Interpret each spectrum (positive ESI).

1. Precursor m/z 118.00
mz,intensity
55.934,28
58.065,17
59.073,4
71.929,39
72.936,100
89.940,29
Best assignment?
Reads as inorganic or metal-containing ion. (p = 0.80). Elutes at 19.9 min.

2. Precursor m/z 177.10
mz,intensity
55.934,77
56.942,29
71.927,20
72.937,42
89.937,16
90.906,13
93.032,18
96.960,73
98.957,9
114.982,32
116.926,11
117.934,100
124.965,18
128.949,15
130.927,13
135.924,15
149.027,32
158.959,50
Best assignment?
Reads as inorganic or metal-containing ion. (p = 0.80). Elutes at 19.9 min.

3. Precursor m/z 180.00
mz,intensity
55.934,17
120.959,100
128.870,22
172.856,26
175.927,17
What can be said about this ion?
Reads as inorganic or metal-containing ion. A better scan would help confirm this. (p = 0.78). Elutes at 19.9 min.

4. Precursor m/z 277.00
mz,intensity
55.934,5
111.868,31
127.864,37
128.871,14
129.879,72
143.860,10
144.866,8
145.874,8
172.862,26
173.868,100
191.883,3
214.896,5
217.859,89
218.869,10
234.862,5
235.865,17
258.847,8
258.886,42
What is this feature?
Reads as inorganic or metal-containing ion. (p = 0.80). Elutes at 19.9 min.

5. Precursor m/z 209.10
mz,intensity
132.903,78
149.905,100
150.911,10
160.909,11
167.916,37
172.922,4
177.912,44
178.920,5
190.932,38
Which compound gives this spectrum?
Reads as inorganic or metal-containing ion. (p = 0.80). Elutes at 19.9 min.

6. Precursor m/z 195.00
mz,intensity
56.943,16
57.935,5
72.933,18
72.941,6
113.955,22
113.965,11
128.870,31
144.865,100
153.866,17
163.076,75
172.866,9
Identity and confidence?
Reads as inorganic or metal-containing ion. (p = 0.80). Elutes at 19.9 min.

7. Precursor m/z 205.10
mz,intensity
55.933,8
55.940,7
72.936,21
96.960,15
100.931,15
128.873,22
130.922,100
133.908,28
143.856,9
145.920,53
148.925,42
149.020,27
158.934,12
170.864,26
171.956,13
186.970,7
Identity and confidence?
Reads as inorganic or metal-containing ion. A better scan would help confirm this. (p = 0.78). Elutes at 19.9 min.

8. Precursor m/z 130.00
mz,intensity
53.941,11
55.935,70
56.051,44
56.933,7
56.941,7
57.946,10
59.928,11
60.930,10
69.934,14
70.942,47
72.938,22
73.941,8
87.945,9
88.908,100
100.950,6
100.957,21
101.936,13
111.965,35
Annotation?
Reads as inorganic or metal-containing ion. (p = 0.80). Elutes at 19.9 min.

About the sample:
Organism: Mus musculus
Mass spectrometer: ABI Sciex 5600 TripleTOF
Study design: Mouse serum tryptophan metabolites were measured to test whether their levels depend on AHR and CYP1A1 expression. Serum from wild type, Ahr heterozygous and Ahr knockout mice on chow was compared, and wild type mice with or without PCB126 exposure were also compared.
Sample metadata: treatment: none (chow diet); genotype: Ahr knockout (Ahr-/-); material: serum; chromatography: Reversed phase; ACQUITY UPLC BEH C18 (100 x 2.1mm,1.7um)
Project: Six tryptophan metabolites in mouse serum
